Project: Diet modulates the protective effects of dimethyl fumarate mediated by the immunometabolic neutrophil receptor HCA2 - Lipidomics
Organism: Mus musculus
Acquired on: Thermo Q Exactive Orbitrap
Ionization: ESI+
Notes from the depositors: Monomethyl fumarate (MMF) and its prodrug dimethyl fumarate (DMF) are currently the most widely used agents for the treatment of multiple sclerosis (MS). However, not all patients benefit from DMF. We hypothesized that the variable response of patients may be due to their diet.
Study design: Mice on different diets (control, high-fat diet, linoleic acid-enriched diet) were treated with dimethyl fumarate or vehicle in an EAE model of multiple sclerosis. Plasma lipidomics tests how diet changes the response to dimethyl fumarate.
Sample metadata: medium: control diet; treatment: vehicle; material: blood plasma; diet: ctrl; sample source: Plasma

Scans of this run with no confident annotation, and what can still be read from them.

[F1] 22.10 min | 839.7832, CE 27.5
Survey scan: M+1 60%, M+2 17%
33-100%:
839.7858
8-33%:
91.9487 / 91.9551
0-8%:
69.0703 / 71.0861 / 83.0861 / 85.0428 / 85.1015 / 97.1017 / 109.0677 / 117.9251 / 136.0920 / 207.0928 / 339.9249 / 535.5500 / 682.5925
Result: By mass alone: 97.1017 C7H13+, 85.1015 C6H13+, 83.0861 C6H11+, 71.0861 C5H11+, 69.0703 C5H9+. Formula: undetermined. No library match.

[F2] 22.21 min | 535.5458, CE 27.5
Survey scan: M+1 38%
33-100%:
55.0547 [C4H7+] / 57.0704 [C4H9+] / 69.0702 [C5H9+] / 71.0857 [C5H11+] / 83.0857 [C6H11+] / 85.1015 [C6H13+] / 97.1016 [C7H13+] / 111.1173 [C8H15+] / 257.2481 [C16H33O2+]
8-33%:
75.0535 / 81.0701 [C6H9+] / 90.1180 / 91.9501 / 91.9550 / 95.0857 [C7H11+] / 109.1010 [C8H13+] / 131.9394 / 142.9800 / 239.1397
Result: Likely formula C36H70O2 ([M+H]+, ion C36H71O2+). Likely class: Fatty Acyls. Estimated probability 0.77.
Ranked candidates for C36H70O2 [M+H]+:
- icos-11-enyl hexadecanoate, CCCCCCCCC=CCCCCCCCCCCOC(=O)CCCCCCCCCCCCCCC (0.30)
- Oleyl stearate, CCCCCCCCC=CCCCCCCCCOC(=O)CCCCCCCCCCCCCCCCC (0.05)
- other (0.65)

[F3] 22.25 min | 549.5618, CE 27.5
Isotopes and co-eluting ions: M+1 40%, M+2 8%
33-100%:
57.0704 [C4H9+] / 69.0704 [C5H9+] / 71.0860 [C5H11+] / 83.0858 [C6H11+] / 85.1015 [C6H13+] / 97.1015 [C7H13+]
8-33%:
55.0546 [C4H7+] / 55.9459 / 75.0264 / 81.0700 [C6H9+] / 91.9494 / 91.9546 / 92.9647 / 93.0370 / 95.0860 [C7H11+] / 109.1015 [C8H13+] / 111.1170 [C8H15+] / 257.2484 [C16H33O2+]
Result: Best ion formula, uncertain: C37H73O2+. Estimated probability 0.68.

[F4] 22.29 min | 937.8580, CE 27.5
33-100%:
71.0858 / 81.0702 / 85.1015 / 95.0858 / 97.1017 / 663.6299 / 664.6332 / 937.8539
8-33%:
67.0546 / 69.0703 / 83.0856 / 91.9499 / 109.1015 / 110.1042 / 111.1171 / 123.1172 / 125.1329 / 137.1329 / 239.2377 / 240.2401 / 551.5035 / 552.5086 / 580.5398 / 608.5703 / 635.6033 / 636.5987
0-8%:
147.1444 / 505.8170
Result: By mass alone: 137.1329 C10H17+, 125.1329 C9H17+, 123.1172 C9H15+, 111.1171 C8H15+, 109.1015 C8H13+, 97.1017 C7H13+, 95.0858 C7H11+, 85.1015 C6H13+, 83.0856 C6H11+, 81.0702 C6H9+, 71.0858 C5H11+, 69.0703 C5H9+, 67.0546 C5H7+. Formula: undetermined. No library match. The spectrum may be mixed.

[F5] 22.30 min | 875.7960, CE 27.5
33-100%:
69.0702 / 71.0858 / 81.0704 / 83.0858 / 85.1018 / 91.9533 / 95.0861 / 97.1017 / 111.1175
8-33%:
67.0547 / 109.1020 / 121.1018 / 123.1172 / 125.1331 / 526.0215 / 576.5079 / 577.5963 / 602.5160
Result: By mass alone: 125.1331 C9H17+, 123.1172 C9H15+, 121.1018 C9H13+, 111.1175 C8H15+, 109.1020 C8H13+, 97.1017 C7H13+, 95.0861 C7H11+, 85.1018 C6H13+, 83.0858 C6H11+, 81.0704 C6H9+, 71.0858 C5H11+, 69.0702 C5H9+, 67.0547 C5H7+. Formula: undetermined. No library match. The spectrum may be mixed.

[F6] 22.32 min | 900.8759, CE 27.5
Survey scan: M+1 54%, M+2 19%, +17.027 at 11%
33-100%:
67.0547 [C5H7+] / 69.0700 [C5H9+] / 71.0858 [C5H11+] / 81.0701 [C6H9+] / 83.0858 [C6H11+] / 91.9481 / 91.9541 / 95.0858 [C7H11+] / 97.1017 [C7H13+] / 109.1018 [C8H13+] / 111.1169 [C8H15+] / 185.1616 / 586.2068 / 603.5273 / 603.6176 / 656.8068
8-33%:
72.9499 / 300.9390 / 527.9492
Result: Best ion formula, uncertain: C59H114NO4+. Another ion of the same compound would help confirm this. Estimated probability 0.52.

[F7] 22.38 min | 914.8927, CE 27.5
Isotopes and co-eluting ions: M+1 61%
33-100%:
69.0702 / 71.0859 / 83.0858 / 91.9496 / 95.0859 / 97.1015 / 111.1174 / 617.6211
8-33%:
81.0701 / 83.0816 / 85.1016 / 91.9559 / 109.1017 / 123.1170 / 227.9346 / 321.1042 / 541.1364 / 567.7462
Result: By mass alone: 123.1170 C9H15+, 111.1174 C8H15+, 109.1017 C8H13+, 97.1015 C7H13+, 95.0859 C7H11+, 85.1016 C6H13+, 83.0858 C6H11+, 81.0701 C6H9+, 71.0859 C5H11+, 69.0702 C5H9+. Formula: undetermined. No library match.

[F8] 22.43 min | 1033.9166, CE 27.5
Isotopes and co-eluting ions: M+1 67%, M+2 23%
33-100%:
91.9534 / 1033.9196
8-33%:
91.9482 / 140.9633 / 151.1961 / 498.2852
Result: Best ion formula, uncertain: C66H122NaO6+. Another ion of the same compound would help confirm this.

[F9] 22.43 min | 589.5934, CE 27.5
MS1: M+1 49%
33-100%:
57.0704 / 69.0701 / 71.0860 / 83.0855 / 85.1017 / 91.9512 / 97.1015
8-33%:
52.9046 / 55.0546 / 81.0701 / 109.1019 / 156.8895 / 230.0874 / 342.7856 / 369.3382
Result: By mass alone: 109.1019 C8H13+, 97.1015 C7H13+, 85.1017 C6H13+, 83.0855 C6H11+, 81.0701 C6H9+, 71.0860 C5H11+, 69.0701 C5H9+, 57.0704 C4H9+, 55.0546 C4H7+. Formula: undetermined. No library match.

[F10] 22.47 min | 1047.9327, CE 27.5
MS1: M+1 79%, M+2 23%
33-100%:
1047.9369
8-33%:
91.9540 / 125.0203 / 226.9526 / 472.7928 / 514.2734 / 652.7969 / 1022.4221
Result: The ion is C67H124NaO6+. Another ion of the same compound would help confirm this.

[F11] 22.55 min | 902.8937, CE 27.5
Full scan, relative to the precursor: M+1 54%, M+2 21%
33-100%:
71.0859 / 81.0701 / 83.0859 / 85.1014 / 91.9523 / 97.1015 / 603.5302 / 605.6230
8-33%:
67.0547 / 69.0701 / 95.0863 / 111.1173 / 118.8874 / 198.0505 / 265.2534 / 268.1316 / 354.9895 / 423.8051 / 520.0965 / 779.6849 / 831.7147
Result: By mass alone: 111.1173 C8H15+, 97.1015 C7H13+, 95.0863 C7H11+, 85.1014 C6H13+, 83.0859 C6H11+, 81.0701 C6H9+, 71.0859 C5H11+, 69.0701 C5H9+, 67.0547 C5H7+. Formula: undetermined. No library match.

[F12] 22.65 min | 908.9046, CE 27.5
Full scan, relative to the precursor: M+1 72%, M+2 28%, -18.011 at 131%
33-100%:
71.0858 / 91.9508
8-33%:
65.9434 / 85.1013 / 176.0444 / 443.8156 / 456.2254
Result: By mass alone: 85.1013 C6H13+, 71.0858 C5H11+. Formula: undetermined. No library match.

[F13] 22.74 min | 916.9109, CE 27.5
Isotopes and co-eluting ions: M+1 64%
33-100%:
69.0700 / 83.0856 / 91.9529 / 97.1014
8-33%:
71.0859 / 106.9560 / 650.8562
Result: By mass alone: 97.1014 C7H13+, 83.0856 C6H11+, 71.0859 C5H11+, 69.0700 C5H9+. Formula: undetermined. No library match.

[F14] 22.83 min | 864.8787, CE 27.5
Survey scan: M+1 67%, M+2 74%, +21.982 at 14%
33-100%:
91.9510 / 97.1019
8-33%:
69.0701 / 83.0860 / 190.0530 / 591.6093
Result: By mass alone: 97.1019 C7H13+, 83.0860 C6H11+, 69.0701 C5H9+. Formula: undetermined. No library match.

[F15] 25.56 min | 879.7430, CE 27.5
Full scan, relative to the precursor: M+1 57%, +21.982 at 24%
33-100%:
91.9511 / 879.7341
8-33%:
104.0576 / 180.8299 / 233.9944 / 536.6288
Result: Best ion formula, uncertain: C55H100NaO6+. Another ion of the same compound would help confirm this. Some main peaks are unassigned, so the spectrum may be mixed.
